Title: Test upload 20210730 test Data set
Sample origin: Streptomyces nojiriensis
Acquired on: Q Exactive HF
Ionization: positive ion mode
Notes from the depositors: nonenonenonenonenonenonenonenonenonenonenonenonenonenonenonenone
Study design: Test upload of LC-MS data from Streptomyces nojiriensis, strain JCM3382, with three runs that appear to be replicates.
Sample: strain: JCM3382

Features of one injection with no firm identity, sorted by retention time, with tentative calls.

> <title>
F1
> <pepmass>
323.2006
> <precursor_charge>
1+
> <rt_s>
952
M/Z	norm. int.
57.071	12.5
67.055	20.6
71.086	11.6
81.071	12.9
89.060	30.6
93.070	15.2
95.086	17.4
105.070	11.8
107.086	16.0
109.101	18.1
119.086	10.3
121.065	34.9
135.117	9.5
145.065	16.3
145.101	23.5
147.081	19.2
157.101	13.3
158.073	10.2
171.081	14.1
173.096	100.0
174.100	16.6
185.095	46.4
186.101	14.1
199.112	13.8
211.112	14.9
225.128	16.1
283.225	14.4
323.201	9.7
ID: By mass alone: 173.096 C12H13O+, 157.101 C12H13+, 135.117 C10H15+, 121.065 C8H9O+, 119.086 C9H11+, 109.101 C8H13+, 107.086 C8H11+, 105.070 C8H9+, 95.086 C7H11+, 93.070 C7H9+, 89.060 C4H9O2+. Possible markers: 89.060 (polyethylene glycol unit). No formula scored well. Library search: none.

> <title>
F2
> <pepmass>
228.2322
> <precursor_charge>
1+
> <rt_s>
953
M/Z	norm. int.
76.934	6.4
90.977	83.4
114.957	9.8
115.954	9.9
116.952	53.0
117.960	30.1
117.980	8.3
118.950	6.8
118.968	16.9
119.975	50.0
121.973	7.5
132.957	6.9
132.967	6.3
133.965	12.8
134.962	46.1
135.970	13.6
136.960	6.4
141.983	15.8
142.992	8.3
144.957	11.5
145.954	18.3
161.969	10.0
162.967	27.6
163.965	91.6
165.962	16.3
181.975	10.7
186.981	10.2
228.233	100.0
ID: Likely inorganic or metal-containing ion. Confidence 0.80.

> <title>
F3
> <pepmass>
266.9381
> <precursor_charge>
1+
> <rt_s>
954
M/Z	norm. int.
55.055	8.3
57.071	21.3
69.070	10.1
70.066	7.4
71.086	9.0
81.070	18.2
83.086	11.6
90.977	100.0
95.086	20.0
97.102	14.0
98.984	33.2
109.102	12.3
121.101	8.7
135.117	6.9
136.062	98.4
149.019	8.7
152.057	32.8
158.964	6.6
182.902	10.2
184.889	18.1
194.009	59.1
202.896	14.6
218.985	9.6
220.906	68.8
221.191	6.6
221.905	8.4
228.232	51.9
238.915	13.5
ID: No formula scored well. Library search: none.
